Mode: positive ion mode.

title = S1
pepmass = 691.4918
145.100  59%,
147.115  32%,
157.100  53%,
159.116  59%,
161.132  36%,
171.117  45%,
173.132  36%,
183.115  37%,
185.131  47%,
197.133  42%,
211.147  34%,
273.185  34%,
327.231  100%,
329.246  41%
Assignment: Ion formula probably C44H67O6+. Another ion of the same compound would help confirm this. Estimated probability 0.69. Observed at 180 s.
Fragment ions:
- 183.115 C14H15+
- 211.147 C16H19+
- 273.185 C18H25O2+
- 327.231 C22H31O2+
- 329.246 C22H33O2+

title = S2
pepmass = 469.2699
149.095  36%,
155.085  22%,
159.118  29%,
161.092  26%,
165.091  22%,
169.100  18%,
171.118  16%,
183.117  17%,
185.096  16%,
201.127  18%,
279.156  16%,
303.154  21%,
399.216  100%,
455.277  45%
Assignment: Small ions: 155.085 C12H11+. Observed at 166 s.

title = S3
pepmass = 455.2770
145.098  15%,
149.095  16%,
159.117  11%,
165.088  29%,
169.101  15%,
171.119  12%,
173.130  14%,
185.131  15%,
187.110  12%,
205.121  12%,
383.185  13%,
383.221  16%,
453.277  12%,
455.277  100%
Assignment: Ion formula probably C26H40NaO5+. Estimated probability 0.61. Observed at 200 s.
Fragment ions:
- 149.095 C10H13O+
- 165.088 C8H14NaO2+
- 205.121 C13H17O2+
- 455.277 C26H40NaO5+ (precursor)

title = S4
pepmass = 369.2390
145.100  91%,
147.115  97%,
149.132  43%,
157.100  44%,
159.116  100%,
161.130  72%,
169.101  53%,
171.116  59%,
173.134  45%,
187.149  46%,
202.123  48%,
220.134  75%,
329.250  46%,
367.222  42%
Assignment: Small ions: 149.132 C11H17+. Candidate ion formulas, none certain: C22H34NaO3+ 0.09. Observed at 174 s.

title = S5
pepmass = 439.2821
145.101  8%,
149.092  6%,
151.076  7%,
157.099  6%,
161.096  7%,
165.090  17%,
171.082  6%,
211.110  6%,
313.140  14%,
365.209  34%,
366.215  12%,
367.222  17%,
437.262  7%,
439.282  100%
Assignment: Ion formula probably C26H40NaO4+. Estimated probability 0.81. Observed at 220 s.
Fragment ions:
- 161.096 C11H13O+
- 165.090 C10H13O2+
- 211.110 C15H15O+
- 313.140 C17H22NaO4+
- 365.209 C22H30NaO3+ loss of C4H10O
- 366.215 C22H31NaO3+•
- 367.222 C22H32NaO3+ loss of C4H8O
- 439.282 C26H40NaO4+ (precursor)
Chance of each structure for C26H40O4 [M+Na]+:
- Methandriol dipropionate, CCC(=O)OC1CCC2(C)C(=CCC3C2CCC2(C)C3CCC2(C)OC(=O)CC)C1 16%
- not listed 84%

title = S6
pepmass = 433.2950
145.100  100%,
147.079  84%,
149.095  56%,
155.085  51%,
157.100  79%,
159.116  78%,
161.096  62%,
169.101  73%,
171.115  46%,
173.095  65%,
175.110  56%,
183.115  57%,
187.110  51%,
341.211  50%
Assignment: Ion formula probably C26H41O5+. Estimated probability 0.78. Observed at 168 s.
Fragment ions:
- 147.079 C10H11O+
- 149.095 C10H13O+
- 155.085 C12H11+
- 161.096 C11H13O+
- 173.095 C12H13O+
- 175.110 C12H15O+
- 187.110 C13H15O+

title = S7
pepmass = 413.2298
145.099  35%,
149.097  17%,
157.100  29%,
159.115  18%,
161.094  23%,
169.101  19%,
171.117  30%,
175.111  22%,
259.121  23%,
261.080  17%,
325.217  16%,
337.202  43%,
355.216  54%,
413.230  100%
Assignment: Ion formula probably C23H34NaO5+. Observed at 170 s.

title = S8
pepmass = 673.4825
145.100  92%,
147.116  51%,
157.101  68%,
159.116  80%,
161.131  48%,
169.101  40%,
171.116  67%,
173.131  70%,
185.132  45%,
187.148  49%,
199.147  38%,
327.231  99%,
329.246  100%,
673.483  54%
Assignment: C44H65O5+; most likely C44H64O5 as [M+H]+. No structure assigned. Estimated probability 0.71. Observed at 180 s.
Fragment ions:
- 187.148 C14H19+
- 199.147 C15H19+
- 327.231 C22H31O2+
- 329.246 C22H33O2+
- 673.483 C44H65O5+ (precursor)

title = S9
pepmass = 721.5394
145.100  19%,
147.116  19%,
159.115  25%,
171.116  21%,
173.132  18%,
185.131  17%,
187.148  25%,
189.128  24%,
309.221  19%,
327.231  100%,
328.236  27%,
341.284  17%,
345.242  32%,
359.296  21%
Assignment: Ion formula probably C46H73O6+. Estimated probability 0.63. Observed at 183 s.
Fragment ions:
- 187.148 C14H19+
- 309.221 C22H29O+
- 327.231 C22H31O2+
- 341.284 C24H37O+
- 345.242 C22H33O3+

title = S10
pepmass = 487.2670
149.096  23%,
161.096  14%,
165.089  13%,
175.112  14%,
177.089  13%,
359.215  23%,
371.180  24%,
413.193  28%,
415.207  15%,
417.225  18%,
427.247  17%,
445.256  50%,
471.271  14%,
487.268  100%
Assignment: Losses from the precursor: C2H2O to 445.256. Observed at 148 s.

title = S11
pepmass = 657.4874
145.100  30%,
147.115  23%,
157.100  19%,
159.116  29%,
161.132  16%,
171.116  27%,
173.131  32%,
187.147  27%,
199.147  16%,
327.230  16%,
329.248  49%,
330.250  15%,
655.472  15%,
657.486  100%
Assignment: Ion formula probably C44H65O4+. Estimated probability 0.86. Observed at 179 s.
Fragment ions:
- 187.147 C14H19+
- 199.147 C15H19+
- 327.230 C22H31O2+
- 657.486 C44H65O4+ (precursor)

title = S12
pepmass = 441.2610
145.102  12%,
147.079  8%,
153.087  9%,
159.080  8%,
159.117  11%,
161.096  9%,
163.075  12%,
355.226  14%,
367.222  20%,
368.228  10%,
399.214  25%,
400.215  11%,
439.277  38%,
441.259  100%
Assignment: Ion formula probably C25H38NaO5+. Estimated probability 0.61. Observed at 207 s.
Fragment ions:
- 147.079 C10H11O+
- 153.087 C7H14NaO2+
- 159.080 C11H11O+
- 161.096 C11H13O+
- 163.075 C10H11O2+
- 355.226 C23H31O3+ loss of C2H7NaO2
- 367.222 C22H32NaO3+ loss of C3H6O2
- 399.214 C22H32NaO5+ loss of C3H6
- 441.259 C25H38NaO5+ (precursor)

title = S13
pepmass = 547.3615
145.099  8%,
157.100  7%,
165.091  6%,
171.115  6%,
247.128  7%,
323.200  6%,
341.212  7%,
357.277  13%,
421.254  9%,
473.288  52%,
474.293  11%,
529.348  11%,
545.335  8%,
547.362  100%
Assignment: [M+Na]+ of C30H52O7; best candidate, uncertain: CC(C)(O)C1CCC(C)(C2CCC(C)(C3CCC(C4(C)CCC(C5(C)CCC(C(C)(C)O)O5)O4)O3)O2)O1. Estimated probability 0.68. Observed at 210 s.
Fragment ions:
- 165.091 C10H13O2+
- 421.254 C22H38NaO6+
- 473.288 C26H42NaO6+ loss of C4H10O
- 529.348 C30H50NaO6+ loss of H2O
- 547.362 C30H52NaO7+ (precursor)
Chance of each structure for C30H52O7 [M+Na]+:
- CC(C)(O)C1CCC(C)(C2CCC(C)(C3CCC(C4(C)CCC(C5(C)CCC(C(C)(C)O)O5)O4)O3)O2)O1 68%
- not listed 32%

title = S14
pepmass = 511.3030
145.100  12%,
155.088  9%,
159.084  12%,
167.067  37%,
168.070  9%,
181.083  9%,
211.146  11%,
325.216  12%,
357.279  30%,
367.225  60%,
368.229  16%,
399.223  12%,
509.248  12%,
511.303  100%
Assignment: Ion formula probably C29H44NaO6+. Estimated probability 0.83. Observed at 212 s.
Fragment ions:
- 167.067 C7H12NaO3+
- 181.083 C8H14NaO3+
- 325.216 C22H29O2+
- 511.303 C29H44NaO6+ (precursor)

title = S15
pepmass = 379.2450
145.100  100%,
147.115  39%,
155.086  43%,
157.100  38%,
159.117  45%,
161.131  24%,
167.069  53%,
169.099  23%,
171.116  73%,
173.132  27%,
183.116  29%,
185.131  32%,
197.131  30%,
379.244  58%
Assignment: Unknown. Observed at 207 s.

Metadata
Acquired on: maXis
Material: synthetic acyl ester mixture with fatty acid C22:5
Method: LC-MS/MS, maXis Q-ToF, positive mode
Run type: standard
Dataset: Synthetic mixtures of acyl esters
Accession: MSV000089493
